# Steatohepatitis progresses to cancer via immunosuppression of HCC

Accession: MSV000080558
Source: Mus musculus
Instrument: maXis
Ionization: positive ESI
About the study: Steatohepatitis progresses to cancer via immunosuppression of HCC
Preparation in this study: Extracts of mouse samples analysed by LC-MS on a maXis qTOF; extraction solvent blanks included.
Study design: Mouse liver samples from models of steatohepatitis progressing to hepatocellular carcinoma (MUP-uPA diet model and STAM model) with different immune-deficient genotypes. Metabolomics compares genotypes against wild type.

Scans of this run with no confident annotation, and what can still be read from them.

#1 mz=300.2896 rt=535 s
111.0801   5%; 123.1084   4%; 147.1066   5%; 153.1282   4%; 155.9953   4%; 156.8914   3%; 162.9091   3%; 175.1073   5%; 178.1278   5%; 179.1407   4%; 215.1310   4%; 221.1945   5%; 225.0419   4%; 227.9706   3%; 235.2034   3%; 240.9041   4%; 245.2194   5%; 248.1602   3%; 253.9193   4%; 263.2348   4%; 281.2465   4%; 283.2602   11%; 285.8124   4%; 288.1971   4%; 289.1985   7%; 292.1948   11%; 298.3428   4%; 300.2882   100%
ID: Best ion formula, uncertain: C18H38NO2+.

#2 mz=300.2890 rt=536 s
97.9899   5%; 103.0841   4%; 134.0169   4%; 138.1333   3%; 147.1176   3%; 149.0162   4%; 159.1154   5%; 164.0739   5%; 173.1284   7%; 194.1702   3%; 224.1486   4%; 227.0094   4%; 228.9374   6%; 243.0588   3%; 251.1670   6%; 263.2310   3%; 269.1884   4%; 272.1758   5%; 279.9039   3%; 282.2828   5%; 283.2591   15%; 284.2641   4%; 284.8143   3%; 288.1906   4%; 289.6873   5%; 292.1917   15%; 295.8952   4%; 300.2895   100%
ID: Composition C18H38NO2+; not identified further.

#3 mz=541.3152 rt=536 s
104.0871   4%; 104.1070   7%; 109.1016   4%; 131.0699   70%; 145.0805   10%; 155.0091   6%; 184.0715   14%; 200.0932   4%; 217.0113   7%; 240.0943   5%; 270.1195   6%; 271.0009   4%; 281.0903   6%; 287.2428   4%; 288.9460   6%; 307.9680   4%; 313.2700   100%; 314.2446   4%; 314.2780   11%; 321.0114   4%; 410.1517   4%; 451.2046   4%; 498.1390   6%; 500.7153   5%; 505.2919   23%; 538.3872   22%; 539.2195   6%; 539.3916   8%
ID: Best ion formula, uncertain: C25H50O10P+. This scan alone may not settle the call.

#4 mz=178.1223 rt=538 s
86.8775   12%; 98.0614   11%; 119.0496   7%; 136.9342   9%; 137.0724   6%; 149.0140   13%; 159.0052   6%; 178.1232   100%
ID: Mass differences fit C3H9N to 119.0496. Best ion formula, uncertain: C11H16NO+.

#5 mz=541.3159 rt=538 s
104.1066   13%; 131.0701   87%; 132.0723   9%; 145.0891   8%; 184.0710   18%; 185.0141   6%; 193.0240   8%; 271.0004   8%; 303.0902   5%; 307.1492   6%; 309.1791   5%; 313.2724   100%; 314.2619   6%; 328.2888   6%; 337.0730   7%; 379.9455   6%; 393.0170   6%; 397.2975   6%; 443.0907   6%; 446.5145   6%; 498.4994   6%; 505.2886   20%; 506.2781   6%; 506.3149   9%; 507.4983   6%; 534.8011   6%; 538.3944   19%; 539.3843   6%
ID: Best ion formula, uncertain: C25H50O10P+. This scan alone may not settle the call.

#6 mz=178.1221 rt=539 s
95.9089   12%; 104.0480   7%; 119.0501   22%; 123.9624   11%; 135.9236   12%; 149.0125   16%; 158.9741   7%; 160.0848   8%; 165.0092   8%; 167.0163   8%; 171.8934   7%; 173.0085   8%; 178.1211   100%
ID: Composition C11H16NO+; not identified further. This scan alone may not settle the call.

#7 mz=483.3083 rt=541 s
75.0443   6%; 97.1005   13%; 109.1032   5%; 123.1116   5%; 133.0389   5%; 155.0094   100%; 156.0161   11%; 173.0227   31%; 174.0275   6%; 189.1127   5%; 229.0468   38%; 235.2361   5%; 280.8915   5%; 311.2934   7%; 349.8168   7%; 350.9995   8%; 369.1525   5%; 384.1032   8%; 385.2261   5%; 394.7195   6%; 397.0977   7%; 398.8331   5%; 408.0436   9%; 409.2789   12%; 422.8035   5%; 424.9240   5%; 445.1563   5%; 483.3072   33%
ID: Fragments with one fitting formula: 97.1005 C7H13+, 75.0443 C3H7O2+. Tentative formulas, best first: C23H48O8P+ (score 0.29, explains 54%).

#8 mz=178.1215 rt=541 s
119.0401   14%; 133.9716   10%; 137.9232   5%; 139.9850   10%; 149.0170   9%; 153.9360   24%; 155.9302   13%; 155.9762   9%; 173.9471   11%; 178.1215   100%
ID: Best ion formula, uncertain: C11H16NO+. This scan alone may not settle the call.

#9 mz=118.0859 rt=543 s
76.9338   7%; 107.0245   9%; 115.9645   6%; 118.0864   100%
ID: Composition C5H12NO2+; not identified further.

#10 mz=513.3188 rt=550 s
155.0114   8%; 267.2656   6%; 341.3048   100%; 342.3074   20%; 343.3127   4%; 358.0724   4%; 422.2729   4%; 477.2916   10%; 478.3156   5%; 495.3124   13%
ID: Tentatively the lipid LPG 18:0 (C24H49O9P, [M+H]+). This scan alone may not settle the call.

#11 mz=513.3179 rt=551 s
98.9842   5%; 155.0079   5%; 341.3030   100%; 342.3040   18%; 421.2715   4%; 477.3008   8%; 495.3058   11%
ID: Mass differences fit H2O to 495.3058. Assigned ions: 495.3058 C24H48O8P+, 341.3030 C21H41O3+, 98.9842 H4O4P+. Probably LPG 18:0, C24H49O9P, as [M+H]+.

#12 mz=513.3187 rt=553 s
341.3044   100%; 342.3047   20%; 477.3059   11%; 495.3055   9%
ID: Probably LPG 18:0, C24H49O9P, as [M+H]+.

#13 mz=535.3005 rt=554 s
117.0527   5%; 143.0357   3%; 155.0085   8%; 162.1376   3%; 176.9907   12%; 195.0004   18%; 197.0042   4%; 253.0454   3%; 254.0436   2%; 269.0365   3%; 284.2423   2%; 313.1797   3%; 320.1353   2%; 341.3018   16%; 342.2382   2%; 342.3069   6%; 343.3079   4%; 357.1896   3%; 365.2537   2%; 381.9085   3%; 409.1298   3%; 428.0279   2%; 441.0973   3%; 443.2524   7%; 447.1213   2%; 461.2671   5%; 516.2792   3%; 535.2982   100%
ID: Best ion formula, uncertain: C24H49NaO9P+. This scan alone may not settle the call.

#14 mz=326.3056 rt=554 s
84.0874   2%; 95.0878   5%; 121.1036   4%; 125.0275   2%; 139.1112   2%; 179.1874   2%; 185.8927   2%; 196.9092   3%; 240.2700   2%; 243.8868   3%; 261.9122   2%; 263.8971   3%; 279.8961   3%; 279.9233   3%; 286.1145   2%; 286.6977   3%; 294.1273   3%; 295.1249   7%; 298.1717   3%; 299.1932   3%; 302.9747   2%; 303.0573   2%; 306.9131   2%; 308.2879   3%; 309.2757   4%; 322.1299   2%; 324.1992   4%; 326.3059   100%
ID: Best ion formula, uncertain: C20H40NO2+.

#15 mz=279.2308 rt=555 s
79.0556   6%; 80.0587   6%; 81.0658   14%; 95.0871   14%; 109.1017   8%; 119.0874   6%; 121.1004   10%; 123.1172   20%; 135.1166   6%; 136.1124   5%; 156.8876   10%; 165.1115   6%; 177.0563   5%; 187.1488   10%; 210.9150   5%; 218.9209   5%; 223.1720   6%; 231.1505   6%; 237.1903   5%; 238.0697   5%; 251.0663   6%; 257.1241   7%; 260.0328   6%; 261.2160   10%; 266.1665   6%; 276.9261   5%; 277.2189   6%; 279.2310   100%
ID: Composition C18H31O2+; not identified further.

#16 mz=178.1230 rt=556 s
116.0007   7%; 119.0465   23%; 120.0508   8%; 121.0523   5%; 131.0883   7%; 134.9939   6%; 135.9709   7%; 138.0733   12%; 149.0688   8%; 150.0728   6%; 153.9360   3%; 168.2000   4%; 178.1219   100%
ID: Composition C11H16NO+; not identified further. This scan alone may not settle the call.

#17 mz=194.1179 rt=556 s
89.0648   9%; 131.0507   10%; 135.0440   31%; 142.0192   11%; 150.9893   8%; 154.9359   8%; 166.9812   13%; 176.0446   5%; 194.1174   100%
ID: Mass differences fit C3H9N to 135.0440. Composition C11H16NO2+; not identified further. This scan alone may not settle the call.

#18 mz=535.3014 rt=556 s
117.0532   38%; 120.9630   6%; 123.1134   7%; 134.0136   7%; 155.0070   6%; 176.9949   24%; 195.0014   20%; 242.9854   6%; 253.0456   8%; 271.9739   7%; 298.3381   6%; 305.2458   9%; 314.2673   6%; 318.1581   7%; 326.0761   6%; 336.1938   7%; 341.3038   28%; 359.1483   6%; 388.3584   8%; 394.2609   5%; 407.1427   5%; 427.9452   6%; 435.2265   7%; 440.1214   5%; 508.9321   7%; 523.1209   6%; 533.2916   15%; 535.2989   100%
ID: Best ion formula, uncertain: C24H49NaO9P+. This scan alone may not settle the call.

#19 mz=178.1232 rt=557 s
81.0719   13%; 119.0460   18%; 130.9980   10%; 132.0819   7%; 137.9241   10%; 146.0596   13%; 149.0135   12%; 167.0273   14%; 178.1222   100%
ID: Mass differences fit C2H6O to 132.0819. Composition C11H16NO+; not identified further. This scan alone may not settle the call.
